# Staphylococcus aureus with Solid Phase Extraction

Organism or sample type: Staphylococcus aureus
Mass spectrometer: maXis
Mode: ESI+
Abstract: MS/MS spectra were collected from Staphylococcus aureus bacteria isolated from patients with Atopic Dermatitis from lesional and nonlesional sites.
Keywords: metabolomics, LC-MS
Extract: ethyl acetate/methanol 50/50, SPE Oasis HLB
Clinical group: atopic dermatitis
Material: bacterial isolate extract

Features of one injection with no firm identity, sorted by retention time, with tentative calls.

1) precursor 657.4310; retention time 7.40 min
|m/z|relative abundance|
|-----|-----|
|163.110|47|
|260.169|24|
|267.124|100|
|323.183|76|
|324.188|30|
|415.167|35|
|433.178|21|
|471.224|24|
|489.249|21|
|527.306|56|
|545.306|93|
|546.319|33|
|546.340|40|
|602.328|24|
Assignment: Ion formula C39H61O8+; adduct and structure open. A better scan would help confirm this.

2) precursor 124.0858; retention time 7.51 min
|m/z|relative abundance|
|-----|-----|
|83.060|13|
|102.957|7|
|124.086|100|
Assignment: Ion formula probably C6H10N3+. A better scan would help confirm this. Estimated probability 0.84.
Peak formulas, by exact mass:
- m/z 83.060 C4H7N2+ loss of C2H3N
- m/z 124.086 precursor

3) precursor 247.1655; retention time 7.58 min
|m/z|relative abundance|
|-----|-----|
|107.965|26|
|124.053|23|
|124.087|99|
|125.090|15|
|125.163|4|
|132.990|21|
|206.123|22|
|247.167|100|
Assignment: Ion formula C12H19N6+; adduct and structure open. A better scan would help confirm this.

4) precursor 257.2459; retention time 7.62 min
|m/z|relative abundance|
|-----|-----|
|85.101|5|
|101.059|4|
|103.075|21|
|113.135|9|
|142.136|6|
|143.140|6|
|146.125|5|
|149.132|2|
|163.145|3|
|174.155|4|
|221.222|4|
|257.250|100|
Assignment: Likely formula C16H32O2 ([M+H]+, ion C16H33O2+). Class: Fatty Acyls. Estimated probability 0.88.
Peak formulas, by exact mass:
- m/z 85.101 C6H13+ loss of C10H20O2
- m/z 101.059 C5H9O2+ loss of C11H24
- m/z 103.075 C5H11O2+ loss of C11H22
Chance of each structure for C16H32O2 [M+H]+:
- Tetradecyl acetate, CCCCCCCCCCCCCCOC(C)=O, p=30%
- undecyl pentanoate, CCCCCCCCCCCOC(=O)CCCC, p=7%
- Methyl pentadecanoate, CCCCCCCCCCCCCCC(=O)OC, p=7%
- 3-methyldecyl pentanoate, CCCCCCCC(C)CCOC(=O)CCCC, p=5%
- something else, p=51%

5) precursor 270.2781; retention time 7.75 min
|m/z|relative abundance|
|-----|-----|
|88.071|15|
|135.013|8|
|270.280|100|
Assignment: Ion formula probably C17H36NO+. A better scan would help confirm this.

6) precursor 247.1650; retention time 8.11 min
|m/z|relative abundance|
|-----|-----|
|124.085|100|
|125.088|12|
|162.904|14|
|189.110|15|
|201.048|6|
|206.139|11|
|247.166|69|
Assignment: Ion formula probably C12H19N6+. A better scan would help confirm this. Estimated probability 0.83.
Peak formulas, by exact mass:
- m/z 124.085 C6H10N3+ loss of C6H9N3
- m/z 206.139 C10H16N5+ loss of C2H3N
- m/z 247.166 precursor

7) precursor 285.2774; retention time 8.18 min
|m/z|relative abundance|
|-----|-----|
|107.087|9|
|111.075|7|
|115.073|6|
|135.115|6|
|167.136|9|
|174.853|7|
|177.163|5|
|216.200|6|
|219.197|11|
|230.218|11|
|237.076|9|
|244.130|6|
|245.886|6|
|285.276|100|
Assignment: Ion formula C18H37O2+; adduct and structure open. A better scan would help confirm this.

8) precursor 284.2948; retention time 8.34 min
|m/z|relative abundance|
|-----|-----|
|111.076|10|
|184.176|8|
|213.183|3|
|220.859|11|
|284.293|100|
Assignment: Ion formula probably C18H38NO+.
